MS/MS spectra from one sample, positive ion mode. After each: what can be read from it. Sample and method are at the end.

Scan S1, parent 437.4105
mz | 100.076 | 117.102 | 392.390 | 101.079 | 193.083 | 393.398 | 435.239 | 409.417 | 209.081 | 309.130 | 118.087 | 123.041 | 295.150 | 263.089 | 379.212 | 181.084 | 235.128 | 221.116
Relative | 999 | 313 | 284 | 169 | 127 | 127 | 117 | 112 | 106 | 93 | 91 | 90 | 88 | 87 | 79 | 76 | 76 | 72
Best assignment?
Precursor loses CO to 409.417, CH3NO to 392.390. By mass alone: 117.102 C5H13N2O+, 100.076 C5H10NO+. Candidate ion formulas, none certain: C27H53N2O2+ (38% of fragment height). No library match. Observed at 9.6 min.

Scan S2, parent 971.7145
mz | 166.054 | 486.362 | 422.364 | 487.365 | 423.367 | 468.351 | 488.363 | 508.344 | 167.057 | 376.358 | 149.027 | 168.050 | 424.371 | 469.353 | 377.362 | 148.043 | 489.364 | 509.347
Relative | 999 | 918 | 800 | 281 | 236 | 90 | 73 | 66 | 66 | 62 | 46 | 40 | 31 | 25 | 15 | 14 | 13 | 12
ion | C5H12NO3S+ | C27H52NO4S+ | C26H48NO3+ | - | - | C27H50NO3S+ | - | C32H46NO4+ | - | C25H46NO+ | C5H9O3S+ | - | - | - | - | - | - | -
Annotation?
Best ion formula, uncertain: C54H103N2O8S2+. This ion alone may not settle the call. Observed at 9.0 min.

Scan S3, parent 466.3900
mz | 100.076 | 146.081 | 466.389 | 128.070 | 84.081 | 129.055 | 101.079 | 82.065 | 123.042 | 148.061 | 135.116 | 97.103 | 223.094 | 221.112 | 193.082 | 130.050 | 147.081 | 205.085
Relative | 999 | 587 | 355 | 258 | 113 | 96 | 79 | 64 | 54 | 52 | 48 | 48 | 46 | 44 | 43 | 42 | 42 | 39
ion | C5H10NO+ | C6H12NO3+ | C28H52NO4+ precursor | C6H10NO2+ | C5H10N+ | C6H9O3+ | - | C5H8N+ | - | C5H10NO4+ | - | - | - | - | - | C5H8NO3+ | C10H11O+ | -
Identity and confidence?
Best ion formula, uncertain: C28H52NO4+. Observed at 9.6 min.

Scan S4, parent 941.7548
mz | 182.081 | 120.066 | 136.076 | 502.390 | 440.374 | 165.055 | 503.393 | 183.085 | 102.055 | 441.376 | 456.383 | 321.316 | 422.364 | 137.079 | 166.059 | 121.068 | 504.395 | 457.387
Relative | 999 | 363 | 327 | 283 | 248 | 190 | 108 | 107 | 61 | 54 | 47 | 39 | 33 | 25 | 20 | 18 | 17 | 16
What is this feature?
By mass alone: 120.066 C4H10NO3+, 102.055 C4H8NO2+. No confident formula. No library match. Observed at 9.3 min.

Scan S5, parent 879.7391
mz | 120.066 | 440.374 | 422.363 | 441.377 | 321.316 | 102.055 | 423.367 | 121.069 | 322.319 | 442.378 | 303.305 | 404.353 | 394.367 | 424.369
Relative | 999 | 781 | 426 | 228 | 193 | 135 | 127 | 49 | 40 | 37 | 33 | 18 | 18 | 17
ion | C4H10NO3+ | C26H50NO4+ | C26H48NO3+ | - | C22H41O+ | C4H8NO2+ | - | - | - | - | - | - | - | -
Best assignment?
Best ion formula, uncertain: C52H99N2O8+. This ion alone may not settle the call. Observed at 9.1 min.

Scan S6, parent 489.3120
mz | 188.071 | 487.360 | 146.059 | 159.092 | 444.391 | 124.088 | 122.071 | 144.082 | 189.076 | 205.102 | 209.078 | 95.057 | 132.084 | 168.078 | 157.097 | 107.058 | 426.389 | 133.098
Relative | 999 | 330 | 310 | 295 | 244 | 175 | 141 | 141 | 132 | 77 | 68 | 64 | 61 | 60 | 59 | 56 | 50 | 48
ion | C11H10NO2+ | - | C9H8NO+ | C10H11N2+ | - | - | - | C10H10N+ | - | C16H13+ | - | - | - | - | C7H13N2O2+ | - | - | C5H13N2O2+
What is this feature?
Probably FA 20:5 amide of tryptophan, C31H40N2O3, as [M+H]+. Observed at 8.0 min.

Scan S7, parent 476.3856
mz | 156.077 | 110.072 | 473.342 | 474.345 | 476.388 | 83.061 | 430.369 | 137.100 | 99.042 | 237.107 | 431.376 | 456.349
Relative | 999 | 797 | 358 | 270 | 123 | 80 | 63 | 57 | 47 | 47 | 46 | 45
ion | C6H10N3O2+ | C5H8N3+ | - | - | C28H50N3O3+ precursor | C4H7N2+ | - | - | - | - | - | -
Best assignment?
Ion C28H50N3O3+, likely [M+H]+ of C28H49N3O3; structure open. Class: Carboxylic acids and derivatives. Observed at 8.3 min.
Possible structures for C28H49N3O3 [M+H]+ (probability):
  His-C22:1, CCCCCCCCC=CCCCCCCCCCCCC(=O)NC(Cc1ncc[nH]1)C(=O)O 0.30
  none of these 0.70

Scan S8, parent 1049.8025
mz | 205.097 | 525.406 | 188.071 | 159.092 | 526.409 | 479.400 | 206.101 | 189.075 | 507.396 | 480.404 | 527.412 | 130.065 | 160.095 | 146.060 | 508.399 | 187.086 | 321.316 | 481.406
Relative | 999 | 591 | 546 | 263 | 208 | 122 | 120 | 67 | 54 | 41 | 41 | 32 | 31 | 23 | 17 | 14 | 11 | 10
ion | C11H13N2O2+ | - | C11H10NO2+ | C10H11N2+ | - | C32H51N2O+ | - | - | C33H51N2O2+ | - | - | - | - | - | - | - | - | -
What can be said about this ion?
Ion C66H105N4O6+, likely [2M+H]+ of C33H52N2O3; structure open. Class: Carboxylic acids and derivatives. This ion alone may not settle the call. Observed at 9.7 min.

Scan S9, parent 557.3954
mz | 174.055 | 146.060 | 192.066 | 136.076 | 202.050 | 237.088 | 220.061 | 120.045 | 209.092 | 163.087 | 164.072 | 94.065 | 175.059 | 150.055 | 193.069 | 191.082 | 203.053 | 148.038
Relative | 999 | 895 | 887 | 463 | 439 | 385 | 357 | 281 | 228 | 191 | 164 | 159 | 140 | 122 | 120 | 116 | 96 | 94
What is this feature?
By mass alone: 136.076 C8H10NO+, 94.065 C6H8N+. No confident formula. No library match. Observed at 9.5 min.

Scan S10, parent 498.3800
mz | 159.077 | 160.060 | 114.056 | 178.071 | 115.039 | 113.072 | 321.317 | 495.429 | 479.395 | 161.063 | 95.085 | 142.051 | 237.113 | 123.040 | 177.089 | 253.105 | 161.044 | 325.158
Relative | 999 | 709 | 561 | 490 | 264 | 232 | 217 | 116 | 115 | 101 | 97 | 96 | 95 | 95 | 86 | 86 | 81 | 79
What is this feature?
Best ion formula, uncertain: C28H52NO6+. Observed at 9.0 min.

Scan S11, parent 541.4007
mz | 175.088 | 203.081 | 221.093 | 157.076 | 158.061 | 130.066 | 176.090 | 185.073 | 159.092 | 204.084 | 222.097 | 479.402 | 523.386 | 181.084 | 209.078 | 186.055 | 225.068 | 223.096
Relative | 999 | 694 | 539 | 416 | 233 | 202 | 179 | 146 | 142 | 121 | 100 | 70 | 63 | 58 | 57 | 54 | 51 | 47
ion | C10H11N2O+ | C11H11N2O2+ | C11H13N2O3+ | C10H9N2+ | C10H8NO+ | C9H8N+ | - | - | C10H11N2+ | - | - | C32H51N2O+ (CH2O3 lost) | - | - | - | C11H8NO2+ | - | -
What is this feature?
Best ion formula, uncertain: C33H53N2O4+. Observed at 9.3 min.

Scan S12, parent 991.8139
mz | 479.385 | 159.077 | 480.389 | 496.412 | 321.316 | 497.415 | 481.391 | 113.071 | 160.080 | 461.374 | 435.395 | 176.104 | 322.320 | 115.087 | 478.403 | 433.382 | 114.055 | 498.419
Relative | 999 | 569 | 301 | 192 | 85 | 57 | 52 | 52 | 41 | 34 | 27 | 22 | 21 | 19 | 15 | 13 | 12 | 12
ion | - | C6H11N2O3+ | - | C28H54N3O4+ | C22H41O+ | - | - | C5H9N2O+ | - | - | - | - | - | - | - | - | - | -
Annotation?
Best ion formula, uncertain: C56H107N6O8+. This ion alone may not settle the call. Observed at 8.8 min.

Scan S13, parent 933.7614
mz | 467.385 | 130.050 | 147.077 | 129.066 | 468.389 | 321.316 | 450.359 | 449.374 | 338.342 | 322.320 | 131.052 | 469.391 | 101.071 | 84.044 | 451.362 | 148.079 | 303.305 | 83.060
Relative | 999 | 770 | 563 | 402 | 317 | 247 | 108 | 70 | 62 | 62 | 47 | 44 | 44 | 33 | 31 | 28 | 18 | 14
ion | C27H51N2O4+ | C5H8NO3+ | C5H11N2O3+ | C5H9N2O2+ | - | C22H41O+ | C27H48NO4+ | C27H49N2O3+ | C22H44NO+ | - | - | - | C4H9N2O+ | - | - | - | - | -
What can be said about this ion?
Ion C54H101N4O8+, likely [2M+H]+ of C27H50N2O4; structure open. Class: Carboxylic acids and derivatives. This ion alone may not settle the call. Observed at 8.9 min.

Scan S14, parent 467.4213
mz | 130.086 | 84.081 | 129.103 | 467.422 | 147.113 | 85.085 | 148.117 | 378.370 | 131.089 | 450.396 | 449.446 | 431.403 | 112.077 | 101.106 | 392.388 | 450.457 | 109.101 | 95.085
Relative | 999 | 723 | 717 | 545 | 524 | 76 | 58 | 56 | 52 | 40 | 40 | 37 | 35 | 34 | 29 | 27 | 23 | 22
ion | C6H12NO2+ | C5H10N+ | C6H13N2O+ | C28H55N2O3+ precursor | C6H15N2O2+ | - | - | - | - | C28H52NO3+ (NH3 lost) | - | - | - | - | - | - | - | -
What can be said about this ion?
Ion C28H55N2O3+, likely [M+H]+ of C28H54N2O3; structure open. Class: Carboxylic acids and derivatives. Observed at 7.6 min.

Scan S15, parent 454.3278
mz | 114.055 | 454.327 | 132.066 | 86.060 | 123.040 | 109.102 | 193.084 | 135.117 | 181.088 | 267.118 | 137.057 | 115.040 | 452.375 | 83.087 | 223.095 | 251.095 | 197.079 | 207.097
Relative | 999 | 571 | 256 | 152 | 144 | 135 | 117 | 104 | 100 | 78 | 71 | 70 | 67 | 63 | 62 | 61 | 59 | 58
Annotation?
By mass alone: 135.117 C10H15+, 132.066 C5H10NO3+, 114.055 C5H8NO2+, 109.102 C8H13+, 86.060 C4H8NO+. Candidate ion formulas, none certain: C24H44N3O5+ (73% of fragment height). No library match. Observed at 9.6 min.

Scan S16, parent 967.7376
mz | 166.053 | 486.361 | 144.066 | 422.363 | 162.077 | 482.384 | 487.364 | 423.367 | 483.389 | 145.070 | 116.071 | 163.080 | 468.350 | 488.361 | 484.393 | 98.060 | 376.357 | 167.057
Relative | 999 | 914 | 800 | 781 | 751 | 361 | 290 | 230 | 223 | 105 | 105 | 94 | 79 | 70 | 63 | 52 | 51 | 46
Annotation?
By mass alone: 144.066 C6H10NO3+, 116.071 C5H10NO2+, 98.060 C5H8NO+. No confident formula. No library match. Observed at 9.0 min.

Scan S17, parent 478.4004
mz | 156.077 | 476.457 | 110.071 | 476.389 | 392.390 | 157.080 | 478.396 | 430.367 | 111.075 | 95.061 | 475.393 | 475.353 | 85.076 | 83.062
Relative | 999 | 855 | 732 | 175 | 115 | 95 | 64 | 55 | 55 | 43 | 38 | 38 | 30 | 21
ion | C6H10N3O2+ | - | C5H8N3+ | - | C26H50NO+ (C2H2N2O2 lost) | - | C28H52N3O3+ precursor | - | - | C5H7N2+ | - | - | - | -
Best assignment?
Tentatively CCCCCCCCCCCCCCCCCCCCCC(=O)NC(Cc1ncc[nH]1)C(=O)O or a related isomer (C28H51N3O3, [M+H]+). Class: Carboxylic acids and derivatives. Observed at 8.1 min.
Possible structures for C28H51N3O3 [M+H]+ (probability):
  CCCCCCCCCCCCCCCCCCCCCC(=O)NC(Cc1ncc[nH]1)C(=O)O 0.37
  2-(docosanoylamino)-3-(1H-imidazol-5-yl)propanoic acid, CCCCCCCCCCCCCCCCCCCCCC(=O)NC(Cc1cnc[nH]1)C(=O)O (in silico) 0.06
  none of these 0.57

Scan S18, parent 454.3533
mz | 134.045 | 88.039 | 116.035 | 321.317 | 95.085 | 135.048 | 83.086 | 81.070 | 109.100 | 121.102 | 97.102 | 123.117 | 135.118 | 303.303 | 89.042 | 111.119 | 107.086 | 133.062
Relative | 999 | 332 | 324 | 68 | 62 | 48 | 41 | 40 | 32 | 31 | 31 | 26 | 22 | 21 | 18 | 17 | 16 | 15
ion | C4H8NO4+ | C3H6NO2+ | C4H6NO3+ | C22H41O+ (C4H7NO4 lost) | C7H11+ | - | C6H11+ | - | - | - | - | - | - | - | - | - | - | -
Annotation?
A weak lead: FA 22:1 amide of aspartic acid, C26H47NO5, [M+H]+. Observed at 9.0 min.

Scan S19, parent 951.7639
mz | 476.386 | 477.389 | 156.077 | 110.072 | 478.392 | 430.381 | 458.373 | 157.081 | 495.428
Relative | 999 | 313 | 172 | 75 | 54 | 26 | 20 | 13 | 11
ion | C28H50N3O3+ | - | C6H10N3O2+ | C5H8N3+ | - | - | - | - | -
What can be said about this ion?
Ion C56H99N6O6+, likely [2M+H]+ of C28H49N3O3; structure open. Class: Carboxylic acids and derivatives. This ion alone may not settle the call. Observed at 7.7 min.

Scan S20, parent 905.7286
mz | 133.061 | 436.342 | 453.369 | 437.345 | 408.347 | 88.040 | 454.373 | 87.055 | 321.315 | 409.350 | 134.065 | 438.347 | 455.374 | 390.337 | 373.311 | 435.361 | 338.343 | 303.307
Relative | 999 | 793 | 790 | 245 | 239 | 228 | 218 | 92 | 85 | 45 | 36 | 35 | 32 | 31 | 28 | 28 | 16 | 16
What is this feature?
The ion at 453.369 would be the monomer if this is a proton-bound dimer. By mass alone: 88.040 C3H6NO2+, 87.055 C3H7N2O+. No confident formula. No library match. Observed at 8.9 min.

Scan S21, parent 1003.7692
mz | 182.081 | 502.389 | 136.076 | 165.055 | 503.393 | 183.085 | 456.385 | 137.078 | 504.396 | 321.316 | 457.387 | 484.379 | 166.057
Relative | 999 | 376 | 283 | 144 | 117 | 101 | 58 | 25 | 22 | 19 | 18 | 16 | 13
ion | C9H12NO3+ | C31H52NO4+ | C8H10NO+ | C9H9O3+ | - | - | C30H50NO2+ | - | - | - | - | - | -
Which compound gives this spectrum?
Best ion formula, uncertain: C62H103N2O8+. This ion alone may not settle the call. Observed at 9.3 min.

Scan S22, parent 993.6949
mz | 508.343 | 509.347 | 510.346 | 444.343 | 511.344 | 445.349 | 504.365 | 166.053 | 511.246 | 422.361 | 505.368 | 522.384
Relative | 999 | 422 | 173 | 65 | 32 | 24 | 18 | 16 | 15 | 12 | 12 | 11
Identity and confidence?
Ion C54H102N2NaO8S2+, likely [2M+Na]+ of C27H51NO4S; structure open. Class: Carboxylic acids and derivatives. This ion alone may not settle the call. Observed at 9.0 min.

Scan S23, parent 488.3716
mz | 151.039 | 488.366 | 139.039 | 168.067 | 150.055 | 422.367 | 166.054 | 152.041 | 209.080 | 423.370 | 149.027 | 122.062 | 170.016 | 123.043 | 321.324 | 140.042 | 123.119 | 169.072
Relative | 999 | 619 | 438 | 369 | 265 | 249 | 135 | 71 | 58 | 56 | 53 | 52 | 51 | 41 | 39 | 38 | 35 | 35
ion | C8H7O3+ | - | C7H7O3+ | C8H10NO3+ | C8H8NO2+ | - | - | - | - | - | - | - | - | - | - | - | - | -
What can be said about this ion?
Best ion formula, uncertain: C28H51NNaO4+. This ion alone may not settle the call. Observed at 9.6 min.

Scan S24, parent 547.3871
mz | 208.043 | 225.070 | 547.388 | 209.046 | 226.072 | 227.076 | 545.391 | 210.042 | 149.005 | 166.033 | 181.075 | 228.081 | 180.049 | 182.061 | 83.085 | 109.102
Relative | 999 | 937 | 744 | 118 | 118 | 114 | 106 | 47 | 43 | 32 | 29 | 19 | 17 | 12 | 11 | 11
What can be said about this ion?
Composition C33H52N2NaO3+; not identified further. This ion alone may not settle the call. Observed at 9.7 min.

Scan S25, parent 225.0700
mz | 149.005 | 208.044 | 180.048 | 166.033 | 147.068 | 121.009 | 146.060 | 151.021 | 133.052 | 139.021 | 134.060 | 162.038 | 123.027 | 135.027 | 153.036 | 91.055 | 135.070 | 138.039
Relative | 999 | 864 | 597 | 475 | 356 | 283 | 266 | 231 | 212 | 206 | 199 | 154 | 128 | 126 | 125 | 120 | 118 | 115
ion | - | C10H10NO2S+ (NH3 lost) | C9H10NOS+ (CH3NO lost) | C8H8NOS+ (C2H5NO lost) | C9H9NO+• | - | C9H8NO+ (CH5NOS lost) | C8H7OS+ (C2H6N2O lost) | C8H7NO+• | C7H7OS+ (C3H6N2O lost) | C8H8NO+ (C2H5NOS lost) | C9H8NS+ (CH5NO2 lost) | - | C8H7S+ (C2H6N2O2 lost) | - | C7H7+ (C3H6N2O2S lost) | - | -
What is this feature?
Ion C10H13N2O2S+, likely [M+H]+ of C10H12N2O2S; structure open. Observed at 1.5 min.
Possible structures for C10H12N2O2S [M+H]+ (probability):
  NCCc1cc(O)c2c(c1)SCC(=O)N2 (in silico) 0.06
  NCCc1cc(O)c2c(c1)SC(=O)CN2 (in silico) 0.04
  NCCc1ccc(O)c2c1SC(C=O)N2 0.03
  NCCc1ccc(O)c2c1SCC(=O)N2 (in silico) 0.03
  none of these 0.84

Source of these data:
Mass spectrometer: maXis
Method: LC-MS/MS positive mode, maXis Q-ToF
Run type: standard
Material: synthetic N-acyl amide mixture from C22:1 fatty acid
Project: Synthetic mixtures of acyl amides
